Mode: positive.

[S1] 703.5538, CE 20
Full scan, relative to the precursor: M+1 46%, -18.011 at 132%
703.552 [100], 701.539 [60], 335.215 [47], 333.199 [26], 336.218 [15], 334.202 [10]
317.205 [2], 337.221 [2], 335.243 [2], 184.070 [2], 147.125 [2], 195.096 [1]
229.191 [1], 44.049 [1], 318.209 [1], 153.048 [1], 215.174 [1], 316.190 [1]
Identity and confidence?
Ion formula probably C45H76NaO4+. A better scan would help confirm this. Elutes at 19.7 min.

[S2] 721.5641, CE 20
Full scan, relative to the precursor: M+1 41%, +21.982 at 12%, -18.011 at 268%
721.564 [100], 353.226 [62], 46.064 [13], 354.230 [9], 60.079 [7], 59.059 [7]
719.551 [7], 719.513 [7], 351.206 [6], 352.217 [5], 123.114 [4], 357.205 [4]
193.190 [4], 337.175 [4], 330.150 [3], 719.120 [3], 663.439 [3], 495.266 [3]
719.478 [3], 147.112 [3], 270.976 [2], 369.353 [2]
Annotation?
By mass alone: 60.079 C3H10N+, 59.059 C2H7N2+, 46.064 C2H8N+. Elutes at 19.7 min.

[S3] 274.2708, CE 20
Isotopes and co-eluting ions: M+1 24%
274.269 [100] = precursor, 45.032 [36] = C2H5O+, 256.257 [18], 70.028 [18], 41.039 [17] = C3H5+, 70.070 [17]
43.053 [17] = C3H7+, 84.078 [16], 42.033 [15] = C2H4N+, 44.049 [14] = C2H6N+, 70.950 [3], 73.960 [3]
128.873 [3], 188.008 [3], 194.198 [3]
What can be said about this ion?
C16H36NO2+; most likely C16H35NO2 as [M+H]+. No structure assigned. A better scan would help confirm this. Confidence 0.81. Elutes at 19.7 min.
Possible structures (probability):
  35% Lauryldiethanolamine, CCCCCCCCCCCCN(CCO)CCO as [M+H]+
  6% Palmitic acid, CCCCCCCCCCCCCCCC(=O)O as [M+NH4]+
  59% other

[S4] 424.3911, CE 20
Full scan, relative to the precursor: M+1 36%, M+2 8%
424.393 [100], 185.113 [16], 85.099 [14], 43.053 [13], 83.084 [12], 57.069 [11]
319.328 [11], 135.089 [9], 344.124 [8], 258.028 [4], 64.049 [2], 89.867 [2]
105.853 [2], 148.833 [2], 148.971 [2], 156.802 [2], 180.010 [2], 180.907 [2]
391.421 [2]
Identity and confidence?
By mass alone: 83.084 C6H11+, 57.069 C4H9+, 43.053 C3H7+. Elutes at 19.7 min.

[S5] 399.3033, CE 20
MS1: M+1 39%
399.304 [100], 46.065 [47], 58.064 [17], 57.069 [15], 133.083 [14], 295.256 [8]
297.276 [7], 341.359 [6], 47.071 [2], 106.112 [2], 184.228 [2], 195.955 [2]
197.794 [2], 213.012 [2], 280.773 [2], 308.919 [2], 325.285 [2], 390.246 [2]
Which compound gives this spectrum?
By mass alone: 58.064 C3H8N+, 57.069 C4H9+, 46.065 C2H8N+. Elutes at 19.7 min.

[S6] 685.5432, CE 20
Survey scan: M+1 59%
685.543 [100] = precursor, 317.204 [80] = C18H30NaO3+, 318.208 [18], 319.221 [4] = C18H32NaO3+, 147.114 [3], 109.099 [2]
123.116 [2], 319.259 [2]
Identity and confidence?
C45H74NaO3+; most likely C45H74O3 as [M+Na]+. No structure assigned. Likely class: Steroids and steroid derivatives. Confidence 0.81. Elutes at 19.7 min.

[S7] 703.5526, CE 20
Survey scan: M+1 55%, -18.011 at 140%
703.553 [100] = precursor, 335.214 [60] = C18H32NaO4+, 333.199 [50] = C18H30NaO4+, 701.538 [42], 336.218 [13], 334.204 [12]
184.071 [3], 159.115 [3], 247.127 [3] = C13H20NaO3+, 337.224 [3], 147.116 [2], 133.097 [2]
302.210 [2], 225.119 [2], 43.055 [2], 105.066 [1], 335.248 [1], 161.130 [1]
408.138 [1]
What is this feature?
C45H76NaO4+; most likely C45H76O4 as [M+Na]+. No structure assigned. A better scan would help confirm this. Confidence 0.70. Elutes at 19.7 min.

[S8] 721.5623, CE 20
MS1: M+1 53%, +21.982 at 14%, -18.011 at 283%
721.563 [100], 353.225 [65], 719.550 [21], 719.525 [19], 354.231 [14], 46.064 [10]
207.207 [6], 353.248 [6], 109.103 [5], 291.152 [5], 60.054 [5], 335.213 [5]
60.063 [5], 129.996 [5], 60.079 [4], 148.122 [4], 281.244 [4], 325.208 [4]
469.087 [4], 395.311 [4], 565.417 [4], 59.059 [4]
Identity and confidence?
By mass alone: 60.079 C3H10N+, 59.059 C2H7N2+, 46.064 C2H8N+. Elutes at 19.7 min.

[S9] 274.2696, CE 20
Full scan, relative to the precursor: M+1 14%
274.270 [100] = precursor, 70.064 [12] = C4H8N+, 46.067 [9] = C2H8N+, 189.053 [9], 43.053 [9] = C3H7+, 71.084 [7] = C5H11+
255.247 [4], 104.923 [2], 106.081 [2], 111.066 [2], 113.864 [2], 141.920 [2]
205.174 [2], 251.959 [2]
Which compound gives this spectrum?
C16H36NO2+; most likely C16H35NO2 as [M+H]+. No structure assigned. A better scan would help confirm this. Confidence 0.80. Elutes at 19.7 min.
Possible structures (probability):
  35% Lauryldiethanolamine, CCCCCCCCCCCCN(CCO)CCO as [M+H]+
  6% Palmitic acid, CCCCCCCCCCCCCCCC(=O)O as [M+NH4]+
  59% other

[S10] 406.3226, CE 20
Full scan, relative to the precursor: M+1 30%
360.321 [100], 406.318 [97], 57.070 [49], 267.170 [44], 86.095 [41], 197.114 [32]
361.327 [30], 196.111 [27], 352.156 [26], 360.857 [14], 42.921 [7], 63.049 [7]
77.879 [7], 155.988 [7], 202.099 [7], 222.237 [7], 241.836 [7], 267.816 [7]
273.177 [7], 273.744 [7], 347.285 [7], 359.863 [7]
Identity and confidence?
By mass alone: 86.095 C5H12N+, 57.070 C4H9+. Commonly read as 86.095 (leucine or isoleucine immonium), though other structures fit. Elutes at 19.7 min.

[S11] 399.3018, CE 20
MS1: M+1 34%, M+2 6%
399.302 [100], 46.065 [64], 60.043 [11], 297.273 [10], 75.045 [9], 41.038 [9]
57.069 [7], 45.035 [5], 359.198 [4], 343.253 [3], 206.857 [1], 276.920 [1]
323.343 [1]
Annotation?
Ranked ion formulas (unconfirmed): C22H43N2O2S+ 0.12. By mass alone: 75.045 C3H7O2+, 60.043 C2H6NO+, 57.069 C4H9+, 46.065 C2H8N+, 45.035 C2H5O+, 41.038 C3H5+. Elutes at 19.7 min.

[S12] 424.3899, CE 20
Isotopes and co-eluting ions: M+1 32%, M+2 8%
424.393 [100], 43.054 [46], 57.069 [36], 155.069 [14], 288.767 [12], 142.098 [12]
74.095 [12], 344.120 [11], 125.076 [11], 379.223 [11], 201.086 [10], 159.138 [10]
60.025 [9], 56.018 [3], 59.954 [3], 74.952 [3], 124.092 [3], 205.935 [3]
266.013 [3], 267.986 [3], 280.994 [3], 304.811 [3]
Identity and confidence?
Ranked ion formulas (unconfirmed): C30H50N+ 0.10. By mass alone: 74.095 C4H12N+, 57.069 C4H9+, 43.054 C3H7+. Elutes at 19.7 min.

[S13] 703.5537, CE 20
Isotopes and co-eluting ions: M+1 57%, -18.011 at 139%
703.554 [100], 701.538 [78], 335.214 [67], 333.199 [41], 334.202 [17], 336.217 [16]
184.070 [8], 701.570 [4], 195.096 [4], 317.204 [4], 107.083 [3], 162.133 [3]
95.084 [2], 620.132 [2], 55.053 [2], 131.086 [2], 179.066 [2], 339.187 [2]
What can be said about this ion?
Ion formula probably C45H76NaO4+. A better scan would help confirm this. Elutes at 19.7 min.

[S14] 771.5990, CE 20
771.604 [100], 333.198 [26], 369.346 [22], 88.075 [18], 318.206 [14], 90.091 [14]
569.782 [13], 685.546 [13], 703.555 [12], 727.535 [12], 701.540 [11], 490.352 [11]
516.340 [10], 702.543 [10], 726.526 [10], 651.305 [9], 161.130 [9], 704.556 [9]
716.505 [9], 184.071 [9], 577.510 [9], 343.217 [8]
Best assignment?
By mass alone: 90.091 C4H12NO+, 88.075 C4H10NO+. The spectrum may be mixed. Elutes at 19.7 min.

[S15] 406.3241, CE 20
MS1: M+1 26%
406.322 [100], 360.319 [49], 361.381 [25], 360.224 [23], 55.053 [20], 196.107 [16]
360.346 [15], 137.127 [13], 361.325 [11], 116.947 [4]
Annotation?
Precursor loses CH2O2 to 360.319. By mass alone: 55.053 C4H7+. Elutes at 19.7 min.

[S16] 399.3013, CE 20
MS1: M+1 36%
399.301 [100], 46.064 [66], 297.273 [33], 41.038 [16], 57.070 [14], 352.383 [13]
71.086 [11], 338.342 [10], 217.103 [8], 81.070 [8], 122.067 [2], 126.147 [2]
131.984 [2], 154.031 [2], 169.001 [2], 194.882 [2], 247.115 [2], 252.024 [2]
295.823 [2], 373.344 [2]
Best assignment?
By mass alone: 81.070 C6H9+, 71.086 C5H11+, 57.070 C4H9+, 46.064 C2H8N+, 41.038 C3H5+. Elutes at 19.7 min.

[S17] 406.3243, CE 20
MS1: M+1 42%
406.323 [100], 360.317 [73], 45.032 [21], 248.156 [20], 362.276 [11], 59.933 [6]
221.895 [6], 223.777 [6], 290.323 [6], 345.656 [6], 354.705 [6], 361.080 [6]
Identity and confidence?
Precursor loses CH2O2 to 360.317. By mass alone: 45.032 C2H5O+. Elutes at 19.7 min.

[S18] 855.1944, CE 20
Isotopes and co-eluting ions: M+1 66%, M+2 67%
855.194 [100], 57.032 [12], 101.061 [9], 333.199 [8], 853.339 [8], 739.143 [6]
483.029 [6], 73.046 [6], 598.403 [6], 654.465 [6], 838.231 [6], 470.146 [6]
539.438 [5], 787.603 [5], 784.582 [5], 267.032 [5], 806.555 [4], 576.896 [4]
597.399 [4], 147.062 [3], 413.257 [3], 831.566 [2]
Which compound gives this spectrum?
By mass alone: 57.032 C3H5O+. Elutes at 19.7 min.

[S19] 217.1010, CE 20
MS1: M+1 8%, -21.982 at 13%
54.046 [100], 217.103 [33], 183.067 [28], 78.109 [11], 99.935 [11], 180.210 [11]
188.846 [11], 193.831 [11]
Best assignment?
Ranked ion formulas (unconfirmed): C17H13+ 0.17. Elutes at 19.7 min.

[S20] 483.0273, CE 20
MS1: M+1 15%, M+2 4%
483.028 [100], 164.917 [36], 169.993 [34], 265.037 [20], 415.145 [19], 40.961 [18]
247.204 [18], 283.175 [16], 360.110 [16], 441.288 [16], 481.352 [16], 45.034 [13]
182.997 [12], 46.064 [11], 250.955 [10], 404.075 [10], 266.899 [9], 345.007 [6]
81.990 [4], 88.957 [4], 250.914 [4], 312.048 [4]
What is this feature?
By mass alone: 46.064 C2H8N+, 45.034 C2H5O+. Elutes at 19.7 min.

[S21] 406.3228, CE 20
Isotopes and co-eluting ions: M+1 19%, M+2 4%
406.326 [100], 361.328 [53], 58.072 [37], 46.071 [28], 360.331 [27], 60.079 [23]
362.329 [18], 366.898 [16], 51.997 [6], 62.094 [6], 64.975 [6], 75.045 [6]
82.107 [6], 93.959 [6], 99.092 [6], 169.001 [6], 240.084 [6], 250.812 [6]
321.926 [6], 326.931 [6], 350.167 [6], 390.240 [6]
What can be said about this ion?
By mass alone: 99.092 C5H11N2+, 75.045 C3H7O2+, 60.079 C3H10N+. Elutes at 19.7 min.

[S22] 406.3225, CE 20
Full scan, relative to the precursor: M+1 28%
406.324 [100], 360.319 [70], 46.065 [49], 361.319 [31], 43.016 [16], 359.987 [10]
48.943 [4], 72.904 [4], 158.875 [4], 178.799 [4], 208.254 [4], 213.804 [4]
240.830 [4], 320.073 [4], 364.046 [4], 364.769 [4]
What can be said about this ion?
Ranked ion formulas (unconfirmed): C20H44N3O5+ 0.14. Precursor loses CH2O2 to 360.319. By mass alone: 46.065 C2H8N+, 43.016 C2H3O+. Elutes at 19.8 min.

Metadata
Organism or sample type: Homo sapiens
Instrument: Bruker TIMS tof MS
Study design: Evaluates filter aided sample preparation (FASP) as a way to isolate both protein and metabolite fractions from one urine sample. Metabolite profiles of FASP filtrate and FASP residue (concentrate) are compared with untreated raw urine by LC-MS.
Material: urine
Extract: FASP filtrate
Sample metadata: sample source: Urine; factor: Metabolite peak Area; chromatography: Reversed phase; Bruker Intensity Solo 1.8 C18-2 (2.1 × 100 mm 1.8 μm 90 Å)
Data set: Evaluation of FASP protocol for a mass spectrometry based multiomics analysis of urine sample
